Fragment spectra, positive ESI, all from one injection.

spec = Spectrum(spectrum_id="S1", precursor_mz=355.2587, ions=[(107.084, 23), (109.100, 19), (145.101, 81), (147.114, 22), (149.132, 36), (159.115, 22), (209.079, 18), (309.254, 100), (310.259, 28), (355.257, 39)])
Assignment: Tentatively 12-Ketolithocholic acid, CC(CCC(=O)O)C1CCC2C3CCC4CC(O)CCC4(C)C3CC(=O)C12C (C24H38O4, [M+H-2H2O]+). Likely class: Steroids and steroid derivatives. RT 338 s.
Structure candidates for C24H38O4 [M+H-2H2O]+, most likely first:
- 12-Ketolithocholic acid, CC(CCC(=O)O)C1CCC2C3CCC4CC(O)CCC4(C)C3CC(=O)C12C: 0.69
- none of these: 0.31
Annotated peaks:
- 107.084: C8H11+
- 109.100: C8H13+
- 145.101: C11H13+
- 149.132: C11H17+
- 159.115: C12H15+ loss of C12H20O2

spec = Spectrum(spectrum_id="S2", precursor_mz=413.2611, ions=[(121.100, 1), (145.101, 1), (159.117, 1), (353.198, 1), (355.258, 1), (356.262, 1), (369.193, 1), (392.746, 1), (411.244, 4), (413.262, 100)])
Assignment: Best ion formula, uncertain: C24H38NaO4+. This scan alone may not settle the call. RT 339 s.
Annotated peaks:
- 145.101: C11H13+
- 159.117: C12H15+
- 355.258: C22H36NaO2+ loss of C2H2O2
- 413.262: C24H38NaO4+ (precursor)

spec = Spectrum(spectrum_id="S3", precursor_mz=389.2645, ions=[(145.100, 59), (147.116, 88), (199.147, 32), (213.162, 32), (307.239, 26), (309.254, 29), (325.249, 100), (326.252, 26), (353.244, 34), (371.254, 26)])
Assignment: Tentatively 3,12-Diketocholanic acid, CC(CCC(=O)O)C1CCC2C3CCC4CC(=O)CCC4(C)C3CC(=O)C12C (C24H36O4, [M+H]+). Likely class: Steroids and steroid derivatives. This scan alone may not settle the call. RT 340 s.
Structure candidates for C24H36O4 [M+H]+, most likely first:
- 3,12-Diketocholanic acid, CC(CCC(=O)O)C1CCC2C3CCC4CC(=O)CCC4(C)C3CC(=O)C12C: 0.63
- 7,12-Dioxo-5beta-cholan-24-oic acid, CC(CCC(=O)O)C1CCC2C3C(=O)CC4CCCCC4(C)C3CC(=O)C12C: 0.03
- none of these: 0.34
Annotated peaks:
- 145.100: C11H13+
- 147.116: C11H15+
- 199.147: C15H19+ loss of C9H18O4
- 213.162: C16H21+ loss of C8H16O4
- 307.239: C23H31+ loss of CH6O4
- 309.254: C23H33+ loss of CH4O4
- 325.249: C23H33O+ loss of CH2O2 + H2O
- 353.244: C24H33O2+ loss of 2 H2O

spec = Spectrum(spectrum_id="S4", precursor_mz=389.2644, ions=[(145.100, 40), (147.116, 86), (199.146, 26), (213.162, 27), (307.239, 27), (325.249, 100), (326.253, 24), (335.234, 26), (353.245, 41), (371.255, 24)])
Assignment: Tentatively 3,12-Diketocholanic acid, CC(CCC(=O)O)C1CCC2C3CCC4CC(=O)CCC4(C)C3CC(=O)C12C (C24H36O4, [M+H]+). Likely class: Steroids and steroid derivatives. RT 342 s.
Structure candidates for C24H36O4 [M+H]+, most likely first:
- 3,12-Diketocholanic acid, CC(CCC(=O)O)C1CCC2C3CCC4CC(=O)CCC4(C)C3CC(=O)C12C: 0.69
- 7,12-Dioxo-5beta-cholan-24-oic acid, CC(CCC(=O)O)C1CCC2C3C(=O)CC4CCCCC4(C)C3CC(=O)C12C: 0.03
- none of these: 0.28
Annotated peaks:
- 145.100: C11H13+
- 147.116: C11H15+
- 199.146: C15H19+ loss of C9H18O4
- 213.162: C16H21+ loss of C8H16O4
- 307.239: C23H31+ loss of CH6O4
- 325.249: C23H33O+ loss of CH2O2 + H2O
- 335.234: C24H31O+ loss of 3 H2O
- 353.245: C24H33O2+ loss of 2 H2O
- 371.255: C24H35O3+ loss of H2O

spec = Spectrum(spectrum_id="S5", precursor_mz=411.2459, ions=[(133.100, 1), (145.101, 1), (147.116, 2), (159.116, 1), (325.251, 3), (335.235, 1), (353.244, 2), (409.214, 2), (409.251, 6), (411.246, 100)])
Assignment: C24H36NaO4+; most likely C24H36O4 as [M+Na]+. No structure assigned. Likely class: Steroids and steroid derivatives. This scan alone may not settle the call. RT 343 s.
Structure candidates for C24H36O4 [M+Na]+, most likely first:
- 3,12-Diketocholanic acid, CC(CCC(=O)O)C1CCC2C3CCC4CC(=O)CCC4(C)C3CC(=O)C12C: 0.33
- 3,7-Diketocholanic acid, CC(CCC(=O)O)C1CCC2C3C(=O)CC4CC(=O)CCC4(C)C3CCC12C: 0.04
- none of these: 0.63
Annotated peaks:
- 325.251: C21H34NaO+ loss of C3H2O3
- 411.246: C24H36NaO4+ (precursor)

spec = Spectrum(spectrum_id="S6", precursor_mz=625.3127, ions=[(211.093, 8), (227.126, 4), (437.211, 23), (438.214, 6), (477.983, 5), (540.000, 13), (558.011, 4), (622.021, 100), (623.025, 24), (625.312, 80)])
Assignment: Best ion formula, uncertain: C30H50NaO12+. This scan alone may not settle the call. Some main peaks are unassigned, so the spectrum may be mixed. RT 349 s.

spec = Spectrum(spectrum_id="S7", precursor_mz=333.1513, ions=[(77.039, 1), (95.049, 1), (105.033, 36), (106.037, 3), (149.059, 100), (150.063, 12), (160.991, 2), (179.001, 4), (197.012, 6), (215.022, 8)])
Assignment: Tentatively Diethylene glycol dibenzoate, O=C(OCCOCCOC(=O)c1ccccc1)c1ccccc1 (C18H18O5, [M+NH4]+). What was isolated is the M+1 isotope of that ion. RT 359 s.

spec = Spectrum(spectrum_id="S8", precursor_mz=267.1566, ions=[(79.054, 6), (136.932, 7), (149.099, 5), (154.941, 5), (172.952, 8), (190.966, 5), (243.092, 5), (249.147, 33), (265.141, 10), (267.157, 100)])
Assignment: Best ion formula, uncertain: C15H23O4+. This scan alone may not settle the call. RT 367 s.

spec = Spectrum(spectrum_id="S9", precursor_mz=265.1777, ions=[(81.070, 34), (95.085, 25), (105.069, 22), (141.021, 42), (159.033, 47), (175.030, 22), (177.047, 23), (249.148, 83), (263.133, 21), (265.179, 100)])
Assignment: Composition C14H26NaO3+; not identified further. This ion alone may not settle the call. RT 368 s.

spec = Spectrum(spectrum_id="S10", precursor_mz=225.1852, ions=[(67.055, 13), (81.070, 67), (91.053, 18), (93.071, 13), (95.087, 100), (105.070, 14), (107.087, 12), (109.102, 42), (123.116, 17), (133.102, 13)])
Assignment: Best ion formula, uncertain: C14H25O2+. RT 368 s.
Annotated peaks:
- 67.055: C5H7+ loss of C9H18O2
- 81.070: C6H9+ loss of C8H16O2
- 91.053: C7H7+ loss of C7H18O2
- 93.071: C7H9+ loss of C7H16O2
- 95.087: C7H11+ loss of C7H14O2
- 105.070: C8H9+ loss of C6H16O2
- 107.087: C8H11+ loss of C6H14O2
- 109.102: C8H13+ loss of C6H12O2
- 123.116: C9H15+ loss of C5H10O2

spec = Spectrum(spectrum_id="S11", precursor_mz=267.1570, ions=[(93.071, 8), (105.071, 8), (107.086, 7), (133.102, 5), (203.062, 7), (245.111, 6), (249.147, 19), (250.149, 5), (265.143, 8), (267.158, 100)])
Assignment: Best ion formula, uncertain: C15H23O4+. This scan alone may not settle the call. RT 377 s.

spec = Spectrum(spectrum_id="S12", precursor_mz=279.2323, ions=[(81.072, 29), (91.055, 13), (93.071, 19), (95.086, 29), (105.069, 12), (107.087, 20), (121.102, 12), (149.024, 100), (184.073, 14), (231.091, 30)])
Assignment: Composition C18H31O2+; not identified further. Some main peaks are unassigned, so the spectrum may be mixed. RT 377 s.

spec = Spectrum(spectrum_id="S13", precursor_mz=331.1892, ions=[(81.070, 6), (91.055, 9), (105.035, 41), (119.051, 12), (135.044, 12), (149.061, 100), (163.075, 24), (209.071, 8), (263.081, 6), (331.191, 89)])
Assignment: Tentatively 2-(2-heptoxyethoxy)ethyl benzoate, CCCCCCCOCCOCCOC(=O)c1ccccc1 (C18H28O4, [M+Na]+). RT 382 s.
Structure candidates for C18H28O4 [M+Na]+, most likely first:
- 2-(2-heptoxyethoxy)ethyl benzoate, CCCCCCCOCCOCCOC(=O)c1ccccc1: 0.53
- none of these: 0.47
Annotated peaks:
- 81.070: C6H9+
- 91.055: C7H7+
- 105.035: C7H5O+
- 135.044: C8H7O2+ loss of C10H21NaO2
- 149.061: C9H9O2+ loss of C9H19NaO2
- 163.075: C10H11O2+ loss of C8H17NaO2
- 331.191: C18H28NaO4+ (precursor)

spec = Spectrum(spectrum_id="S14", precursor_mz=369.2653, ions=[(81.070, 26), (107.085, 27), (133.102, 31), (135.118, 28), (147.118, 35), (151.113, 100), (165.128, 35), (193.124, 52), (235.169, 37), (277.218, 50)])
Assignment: A weak lead: MG 18:3;O, C21H36O5, [M+H]+. RT 382 s.
Annotated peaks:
- 81.070: C6H9+
- 107.085: C8H11+
- 133.102: C10H13+
- 135.118: C10H15+
- 147.118: C11H15+
- 151.113: C10H15O+
- 165.128: C11H17O+
- 193.124: C12H17O2+ loss of C9H20O3
- 235.169: C15H23O2+ loss of C6H14O3
- 277.218: C18H29O2+ loss of C3H8O3

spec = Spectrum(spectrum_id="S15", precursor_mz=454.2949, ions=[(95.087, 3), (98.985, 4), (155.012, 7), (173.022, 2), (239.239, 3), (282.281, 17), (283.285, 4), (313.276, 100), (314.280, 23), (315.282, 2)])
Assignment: Probably LPE 16:0, C21H44NO7P, as [M+H]+. RT 386 s.
Annotated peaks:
- 282.281: C18H36NO+ loss of C3H9O6P
- 313.276: C19H37O3+ loss of C2H8NO4P

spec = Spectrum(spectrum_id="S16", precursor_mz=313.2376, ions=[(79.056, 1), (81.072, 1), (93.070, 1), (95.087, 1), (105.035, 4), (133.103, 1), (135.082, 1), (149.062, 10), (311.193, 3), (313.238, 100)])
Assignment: Best ion formula, uncertain: C18H33O4+. This scan alone may not settle the call. RT 391 s.

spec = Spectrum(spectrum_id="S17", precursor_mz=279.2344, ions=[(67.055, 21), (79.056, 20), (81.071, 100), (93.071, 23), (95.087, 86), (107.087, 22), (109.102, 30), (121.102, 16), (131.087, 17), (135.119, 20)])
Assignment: Probably FA 18:3, C18H30O2, as [M+H]+. RT 392 s.
Annotated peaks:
- 67.055: C5H7+
- 79.056: C6H7+
- 81.071: C6H9+ loss of C12H22O2
- 93.071: C7H9+ loss of C11H22O2
- 95.087: C7H11+ loss of C11H20O2
- 107.087: C8H11+ loss of C10H20O2
- 109.102: C8H13+ loss of C10H18O2
- 121.102: C9H13+ loss of C9H18O2
- 131.087: C10H11+ loss of C8H20O2
- 135.119: C10H15+ loss of C8H16O2

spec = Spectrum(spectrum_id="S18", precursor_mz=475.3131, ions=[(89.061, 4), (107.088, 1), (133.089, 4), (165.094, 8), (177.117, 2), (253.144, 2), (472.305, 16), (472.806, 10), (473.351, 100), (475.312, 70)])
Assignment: Best ion formula, uncertain: C27H43N2O5+. The call may need more than this one scan. Some main peaks are unassigned, so the spectrum may be mixed. RT 431 s.

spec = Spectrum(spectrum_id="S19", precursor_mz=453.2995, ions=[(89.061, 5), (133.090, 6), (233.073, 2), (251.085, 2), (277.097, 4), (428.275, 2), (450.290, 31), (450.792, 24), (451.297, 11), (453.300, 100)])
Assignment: Best ion formula, uncertain: C27H42NaO4+. This ion alone may not settle the call. RT 432 s.

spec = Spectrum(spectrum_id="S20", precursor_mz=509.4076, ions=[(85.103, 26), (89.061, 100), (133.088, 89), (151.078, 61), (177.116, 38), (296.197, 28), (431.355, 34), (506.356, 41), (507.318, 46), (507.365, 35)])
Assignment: Best ion formula, uncertain: C27H57O8+. This scan alone may not settle the call. Some main peaks are unassigned, so the spectrum may be mixed. RT 449 s.

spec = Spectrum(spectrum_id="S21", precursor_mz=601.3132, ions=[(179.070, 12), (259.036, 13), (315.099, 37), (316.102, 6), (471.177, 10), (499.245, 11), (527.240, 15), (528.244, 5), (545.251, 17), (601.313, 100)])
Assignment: C28H51NaO10P+; most likely C28H51O10P as [M+Na]+. No structure assigned. This scan alone may not settle the call. RT 493 s.
Annotated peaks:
- 471.177: C20H33NaO9P+ loss of C8H18O
- 527.240: C24H41NaO9P+ loss of C4H10O
- 545.251: C24H43NaO10P+ loss of C4H8
- 601.313: C28H51NaO10P+ (precursor)

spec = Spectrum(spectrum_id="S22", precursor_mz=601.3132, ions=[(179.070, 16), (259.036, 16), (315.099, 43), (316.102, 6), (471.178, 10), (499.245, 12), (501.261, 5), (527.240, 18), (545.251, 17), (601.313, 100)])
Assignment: Best ion formula, uncertain: C28H51NaO10P+. This scan alone may not settle the call. RT 494 s.
Annotated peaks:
- 471.178: C20H33NaO9P+ loss of C8H18O
- 527.240: C24H41NaO9P+ loss of C4H10O
- 545.251: C24H43NaO10P+ loss of C4H8
- 601.313: C28H51NaO10P+ (precursor)

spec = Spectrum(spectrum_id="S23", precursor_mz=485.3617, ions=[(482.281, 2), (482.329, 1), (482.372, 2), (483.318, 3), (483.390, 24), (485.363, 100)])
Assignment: Best ion formula, uncertain: C29H50NaO4+. This ion alone may not settle the call. RT 494 s.

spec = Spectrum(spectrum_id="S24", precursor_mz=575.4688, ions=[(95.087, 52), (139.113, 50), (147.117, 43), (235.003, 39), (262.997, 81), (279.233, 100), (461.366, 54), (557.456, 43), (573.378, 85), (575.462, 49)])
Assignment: Best ion formula, uncertain: C36H63O5+. This scan alone may not settle the call. RT 497 s.
Annotated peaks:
- 95.087: C7H11+
- 139.113: C9H15O+
- 147.117: C11H15+
- 279.233: C18H31O2+
- 461.366: C29H49O4+ loss of C7H14O
- 557.456: C36H61O4+ loss of H2O
- 575.462: C36H63O5+ (precursor)

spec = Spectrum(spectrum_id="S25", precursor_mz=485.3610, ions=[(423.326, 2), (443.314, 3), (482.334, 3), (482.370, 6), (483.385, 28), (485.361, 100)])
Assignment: Best ion formula, uncertain: C29H50NaO4+. This ion alone may not settle the call. RT 499 s.

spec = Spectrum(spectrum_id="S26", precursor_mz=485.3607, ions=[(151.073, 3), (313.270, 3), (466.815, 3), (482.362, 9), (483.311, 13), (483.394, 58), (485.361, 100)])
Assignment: Best ion formula, uncertain: C29H50NaO4+. This ion alone may not settle the call. RT 502 s.

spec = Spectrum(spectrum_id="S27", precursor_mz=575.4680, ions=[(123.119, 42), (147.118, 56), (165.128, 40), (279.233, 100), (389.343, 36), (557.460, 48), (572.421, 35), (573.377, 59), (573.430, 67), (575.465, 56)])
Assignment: Best ion formula, uncertain: C36H63O5+. RT 508 s.
Annotated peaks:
- 123.119: C9H15+
- 147.118: C11H15+
- 165.128: C11H17O+
- 279.233: C18H31O2+
- 389.343: C26H45O2+ loss of C10H18O3
- 557.460: C36H61O4+ loss of H2O
- 575.465: C36H63O5+ (precursor)

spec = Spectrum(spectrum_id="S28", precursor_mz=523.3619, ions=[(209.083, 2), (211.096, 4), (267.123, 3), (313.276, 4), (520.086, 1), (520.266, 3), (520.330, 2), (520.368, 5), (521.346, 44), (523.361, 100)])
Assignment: Best ion formula, uncertain: C28H52NaO7+. RT 516 s.

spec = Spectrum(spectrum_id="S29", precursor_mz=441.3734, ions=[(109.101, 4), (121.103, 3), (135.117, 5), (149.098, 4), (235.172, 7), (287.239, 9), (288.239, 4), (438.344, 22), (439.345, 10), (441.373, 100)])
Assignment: Best ion formula, uncertain: C30H49O2+. This scan alone may not settle the call. RT 535 s.

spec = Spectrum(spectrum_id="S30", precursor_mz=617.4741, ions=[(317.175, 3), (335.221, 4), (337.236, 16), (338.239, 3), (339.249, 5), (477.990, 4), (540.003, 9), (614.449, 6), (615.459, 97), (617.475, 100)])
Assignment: C36H66NaO6+; most likely C36H66O6 as [M+Na]+. No structure assigned. RT 540 s.

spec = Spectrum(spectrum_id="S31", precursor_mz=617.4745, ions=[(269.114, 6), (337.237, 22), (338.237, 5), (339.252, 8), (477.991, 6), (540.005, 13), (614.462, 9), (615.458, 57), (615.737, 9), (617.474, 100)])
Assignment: Best ion formula, uncertain: C36H66NaO6+. RT 545 s.

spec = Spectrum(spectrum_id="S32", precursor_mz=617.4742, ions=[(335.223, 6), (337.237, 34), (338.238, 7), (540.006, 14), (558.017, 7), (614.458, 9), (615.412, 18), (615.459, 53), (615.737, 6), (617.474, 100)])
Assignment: Best ion formula, uncertain: C36H66NaO6+. RT 547 s.

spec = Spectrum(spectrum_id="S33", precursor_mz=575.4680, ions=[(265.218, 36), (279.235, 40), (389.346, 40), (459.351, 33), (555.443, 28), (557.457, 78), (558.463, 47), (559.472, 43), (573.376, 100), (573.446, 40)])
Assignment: Best ion formula, uncertain: C36H63O5+. RT 547 s.
Annotated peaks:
- 265.218: C17H29O2+
- 279.235: C18H31O2+
- 389.346: C26H45O2+ loss of C10H18O3
- 459.351: C29H47O4+ loss of C7H16O
- 557.457: C36H61O4+ loss of H2O

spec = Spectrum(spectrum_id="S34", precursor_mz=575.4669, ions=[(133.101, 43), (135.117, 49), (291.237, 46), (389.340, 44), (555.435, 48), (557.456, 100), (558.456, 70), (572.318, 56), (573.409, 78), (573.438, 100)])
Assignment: Best ion formula, uncertain: C36H63O5+. RT 552 s.

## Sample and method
Source: Homo sapiens
Instrument: impact
Sample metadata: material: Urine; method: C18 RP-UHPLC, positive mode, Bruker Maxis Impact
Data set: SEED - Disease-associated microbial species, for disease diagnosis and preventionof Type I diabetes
